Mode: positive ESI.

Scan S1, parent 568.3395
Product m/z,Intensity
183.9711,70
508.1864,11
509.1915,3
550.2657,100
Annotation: Tentative composition C30H51NO7P+. A better scan would help confirm this. Much of the strong signal is not assigned to this ion. RT = 388 s

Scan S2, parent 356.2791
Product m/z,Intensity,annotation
93.0693,3,
95.0852,5,C7H11+
109.1009,5,C8H13+
116.0705,5,
121.0649,32,C8H9O+
123.1174,4,
133.0861,15,
139.0753,6,C8H11O2+
157.1040,4,
165.0913,46,C10H13O2+
209.1155,4,
227.1280,100,C12H19O4+
279.2145,5,
286.0094,3,
311.2945,15,
320.2565,5,
339.2350,10,
Annotation: Tentatively CC(C)(C)CC(C)(C)c1ccc(OCCOCCOCCO)cc1 (C20H34O4, [M+NH4]+). Confidence 0.62. RT = 389 s.
Structure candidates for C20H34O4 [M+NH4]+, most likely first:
CC(C)(C)CC(C)(C)c1ccc(OCCOCCOCCO)cc1, p=62%
CCCCCC(C)(C)c1ccc(OCCOCCOCCO)cc1, p=6%
something else, p=32%

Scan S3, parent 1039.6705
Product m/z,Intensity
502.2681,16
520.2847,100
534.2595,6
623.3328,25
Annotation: Tentative composition C52H101N2O14P2+. A better scan would help confirm this. Much of the strong signal is not assigned to this ion. RT = 412 s

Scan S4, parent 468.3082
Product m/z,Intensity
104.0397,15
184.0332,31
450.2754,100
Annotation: Ion formula C22H47NO7P+; adduct and structure open. Likely class: Glycerophospholipids. A better scan would help confirm this. Confidence 0.90. RT = 373 s

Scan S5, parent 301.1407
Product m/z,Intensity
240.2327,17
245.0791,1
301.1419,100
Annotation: Ion formula C16H22NaO4+; adduct and structure open. This ion alone may not settle the call. RT = 387 s

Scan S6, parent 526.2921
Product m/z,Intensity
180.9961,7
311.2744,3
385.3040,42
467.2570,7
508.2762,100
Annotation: Ion formula C27H45NO7P+; adduct and structure open. A better scan would help confirm this. RT = 402 s

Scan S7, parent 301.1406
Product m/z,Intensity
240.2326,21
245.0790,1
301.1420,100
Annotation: Ion formula C16H22NaO4+; adduct and structure open. This ion alone may not settle the call. RT = 377 s

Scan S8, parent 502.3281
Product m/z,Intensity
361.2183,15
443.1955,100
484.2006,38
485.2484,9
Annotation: Tentative composition C26H49NO6P+. A better scan would help confirm this. Much of the strong signal is not assigned to this ion. RT = 413 s

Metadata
Organism or sample type: Homo sapiens
Mass spectrometer: LTQ Velos ETD
Clinical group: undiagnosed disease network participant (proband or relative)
Material: blood plasma
Method: LC-MS/MS lipidomics, positive mode
Dataset: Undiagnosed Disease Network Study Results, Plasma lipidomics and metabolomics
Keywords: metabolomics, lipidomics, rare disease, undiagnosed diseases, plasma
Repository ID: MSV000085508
